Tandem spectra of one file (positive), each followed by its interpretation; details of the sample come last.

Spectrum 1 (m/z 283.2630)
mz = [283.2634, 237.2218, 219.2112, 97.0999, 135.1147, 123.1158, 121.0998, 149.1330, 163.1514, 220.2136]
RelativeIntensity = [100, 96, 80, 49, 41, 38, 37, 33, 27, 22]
annotation = ["C18H35O2+ (precursor)", "C16H29O+ (loss of C2H6O)", "C16H27+ (loss of C2H8O2)", "C7H13+", "", "C9H15+", "C9H13+", "", "", ""]
Call: Ion C18H35O2+, likely [M+H]+ of C18H34O2; structure open. Class: Fatty Acyls. Retention 8.4 min.

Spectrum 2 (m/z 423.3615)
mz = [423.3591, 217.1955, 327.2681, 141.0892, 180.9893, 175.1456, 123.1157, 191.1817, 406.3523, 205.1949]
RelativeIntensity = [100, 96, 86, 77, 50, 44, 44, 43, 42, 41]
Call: Best ion formula, uncertain: C30H47O+. A better scan would help confirm this. Much of the strong signal is not assigned to this ion. Retention 8.5 min.

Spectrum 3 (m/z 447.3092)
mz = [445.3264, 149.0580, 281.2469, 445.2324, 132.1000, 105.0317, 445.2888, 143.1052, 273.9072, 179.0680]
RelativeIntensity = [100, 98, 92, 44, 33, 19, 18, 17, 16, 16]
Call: Best ion formula, uncertain: C27H43O5+. Another ion of the same compound would help confirm this. Much of the strong signal is not assigned to this ion. Retention 8.5 min.

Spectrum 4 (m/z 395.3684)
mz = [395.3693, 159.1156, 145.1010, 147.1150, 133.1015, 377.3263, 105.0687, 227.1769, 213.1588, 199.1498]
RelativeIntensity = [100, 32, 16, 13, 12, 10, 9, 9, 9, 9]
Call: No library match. No formula scored well. Low-mass fragments fit 159.1156 C12H15+, 145.1010 C11H13+, 133.1015 C10H13+, 105.0687 C8H9+. Retention 8.6 min.

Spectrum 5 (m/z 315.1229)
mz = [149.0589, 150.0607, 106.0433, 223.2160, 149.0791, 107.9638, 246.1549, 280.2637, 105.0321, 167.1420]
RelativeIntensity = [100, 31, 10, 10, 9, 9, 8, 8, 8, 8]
annotation = ["C9H9O2+", "", "", "", "", "", "", "", "C7H5O+", ""]
Call: Tentatively Diethylene glycol dibenzoate, O=C(OCCOCCOC(=O)c1ccccc1)c1ccccc1 or a related isomer (C18H18O5, [M+H]+). Retention 8.7 min.
Candidates for C18H18O5 [M+H]+, with the chance of each: Diethylene glycol dibenzoate, O=C(OCCOCCOC(=O)c1ccccc1)c1ccccc1, p=0.43 | none of these, p=0.57

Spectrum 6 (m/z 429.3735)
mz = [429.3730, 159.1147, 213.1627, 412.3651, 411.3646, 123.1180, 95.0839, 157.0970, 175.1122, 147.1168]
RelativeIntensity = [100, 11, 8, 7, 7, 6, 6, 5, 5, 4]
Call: Composition C29H49O2+; not identified further. Retention 8.8 min.

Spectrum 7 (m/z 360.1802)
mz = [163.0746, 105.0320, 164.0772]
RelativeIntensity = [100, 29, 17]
annotation = ["C10H11O2+", "", ""]
Call: Composition C20H26NO5+; not identified further. A better scan would help confirm this. Retention 8.9 min.

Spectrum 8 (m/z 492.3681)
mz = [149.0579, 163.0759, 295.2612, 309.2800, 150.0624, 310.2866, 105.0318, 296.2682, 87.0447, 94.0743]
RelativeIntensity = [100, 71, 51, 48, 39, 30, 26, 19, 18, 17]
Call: Best ion formula, uncertain: C29H50NO5+. Much of the strong signal is not assigned to this ion. Retention 8.9 min.

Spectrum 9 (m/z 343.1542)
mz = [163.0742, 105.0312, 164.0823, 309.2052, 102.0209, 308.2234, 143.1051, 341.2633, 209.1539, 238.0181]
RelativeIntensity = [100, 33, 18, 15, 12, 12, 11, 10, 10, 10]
annotation = ["C10H11O2+", "", "C10H12O2+•", "", "", "", "C8H15O2+", "", "", ""]
Call: Likely Di(propylene glycol) dibenzoate, CC(COCC(C)OC(=O)c1ccccc1)OC(=O)c1ccccc1 or a close isomer (C20H22O5, [M+H]+). Retention 8.9 min.
Candidates for C20H22O5 [M+H]+, with the chance of each: Di(propylene glycol) dibenzoate, CC(COCC(C)OC(=O)c1ccccc1)OC(=O)c1ccccc1, p=0.43 | 3-(3-benzoyloxypropoxy)propyl benzoate, O=C(OCCCOCCCOC(=O)c1ccccc1)c1ccccc1, p=0.07 | 2-(2-benzoyloxypropoxy)propyl benzoate, CC(COC(=O)c1ccccc1)OCC(C)OC(=O)c1ccccc1, p=0.06 | none of these, p=0.44

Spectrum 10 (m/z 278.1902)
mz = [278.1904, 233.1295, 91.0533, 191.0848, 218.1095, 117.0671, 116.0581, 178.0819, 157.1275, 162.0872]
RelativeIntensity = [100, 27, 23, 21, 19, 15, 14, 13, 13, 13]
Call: Composition C20H24N+; not identified further. Retention 9.1 min.

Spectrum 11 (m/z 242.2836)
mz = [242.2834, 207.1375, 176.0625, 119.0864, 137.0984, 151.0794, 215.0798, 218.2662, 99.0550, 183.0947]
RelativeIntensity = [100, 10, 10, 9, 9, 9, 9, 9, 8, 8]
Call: Best ion formula, uncertain: C16H36N+. A better scan would help confirm this. Retention 9.2 min.

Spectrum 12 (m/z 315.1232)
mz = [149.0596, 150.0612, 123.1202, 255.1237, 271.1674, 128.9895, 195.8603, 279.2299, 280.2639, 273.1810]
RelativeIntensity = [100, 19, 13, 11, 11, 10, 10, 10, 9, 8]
annotation = ["C9H9O2+", "", "", "", "", "", "", "", "", ""]
Call: Best ion formula, uncertain: C18H19O5+. Retention 9.3 min.
Candidates for C18H18O5 [M+H]+, with the chance of each: Diethylene glycol dibenzoate, O=C(OCCOCCOC(=O)c1ccccc1)c1ccccc1, p=0.43 | none of these, p=0.57

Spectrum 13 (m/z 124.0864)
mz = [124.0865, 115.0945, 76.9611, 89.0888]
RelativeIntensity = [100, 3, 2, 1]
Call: Best ion formula, uncertain: C6H10N3+. A better scan would help confirm this. Retention 9.4 min.

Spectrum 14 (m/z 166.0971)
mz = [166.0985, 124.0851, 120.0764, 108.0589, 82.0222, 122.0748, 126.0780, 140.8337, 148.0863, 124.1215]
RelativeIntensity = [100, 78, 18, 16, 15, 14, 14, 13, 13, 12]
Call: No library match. No formula scored well. Precursor loses H2O to 148.0863, C2H2O to 124.0851. Retention 9.4 min.

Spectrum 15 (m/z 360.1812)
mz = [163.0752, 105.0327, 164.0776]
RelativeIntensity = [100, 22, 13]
annotation = ["C10H11O2+", "C7H5O+", ""]
Call: Composition C20H26NO5+; not identified further. A better scan would help confirm this. Retention 9.5 min.

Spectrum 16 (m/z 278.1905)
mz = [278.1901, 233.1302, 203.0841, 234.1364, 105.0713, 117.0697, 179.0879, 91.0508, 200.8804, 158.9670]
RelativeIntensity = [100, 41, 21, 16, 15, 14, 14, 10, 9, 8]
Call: Composition C20H24N+; not identified further. Retention 9.7 min.

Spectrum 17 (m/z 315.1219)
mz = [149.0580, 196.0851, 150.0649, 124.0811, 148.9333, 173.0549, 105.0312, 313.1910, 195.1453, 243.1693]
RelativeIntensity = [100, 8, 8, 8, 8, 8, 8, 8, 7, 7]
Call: Best ion formula, uncertain: C18H19O5+. A better scan would help confirm this. Much of the strong signal is not assigned to this ion. Retention 9.9 min.

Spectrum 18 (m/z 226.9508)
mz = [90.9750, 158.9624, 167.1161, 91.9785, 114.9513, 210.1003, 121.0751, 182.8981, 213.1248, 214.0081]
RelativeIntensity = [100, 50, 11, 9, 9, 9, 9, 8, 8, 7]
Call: Likely inorganic or metal-containing ion. Retention 9.9 min.

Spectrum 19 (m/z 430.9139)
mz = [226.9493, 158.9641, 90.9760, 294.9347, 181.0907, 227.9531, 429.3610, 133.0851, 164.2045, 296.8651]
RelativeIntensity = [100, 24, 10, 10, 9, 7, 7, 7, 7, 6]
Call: Likely inorganic or metal-containing ion. Retention 9.9 min.

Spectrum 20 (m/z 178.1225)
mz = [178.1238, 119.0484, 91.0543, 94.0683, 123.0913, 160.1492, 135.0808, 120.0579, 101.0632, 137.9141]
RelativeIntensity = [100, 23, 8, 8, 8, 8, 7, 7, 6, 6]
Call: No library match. No formula scored well. Precursor loses C3H9N to 119.0484. Low-mass fragments fit 135.0808 C9H11O+, 123.0913 C7H11N2+, 91.0543 C7H7+. Retention 10.0 min.

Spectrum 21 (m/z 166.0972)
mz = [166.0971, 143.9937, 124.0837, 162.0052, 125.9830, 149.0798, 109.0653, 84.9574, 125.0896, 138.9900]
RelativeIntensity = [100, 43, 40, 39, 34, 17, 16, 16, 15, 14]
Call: Best ion formula, uncertain: C8H12N3O+. A better scan would help confirm this. Much of the strong signal is not assigned to this ion. Retention 10.0 min.

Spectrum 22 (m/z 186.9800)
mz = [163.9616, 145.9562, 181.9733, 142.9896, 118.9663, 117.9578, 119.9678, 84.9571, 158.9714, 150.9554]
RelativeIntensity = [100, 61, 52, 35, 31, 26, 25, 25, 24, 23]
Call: Likely inorganic or metal-containing ion. Retention 10.0 min.

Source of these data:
Organism: Homo sapiens
Mass spectrometer: maXis
Preparation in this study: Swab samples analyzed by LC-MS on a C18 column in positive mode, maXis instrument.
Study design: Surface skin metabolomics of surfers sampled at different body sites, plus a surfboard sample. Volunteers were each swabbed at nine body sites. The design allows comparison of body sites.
Method: C18 column, positive mode, maXis
Material: skin swab, ear
Dataset: Surferbiome London
Repository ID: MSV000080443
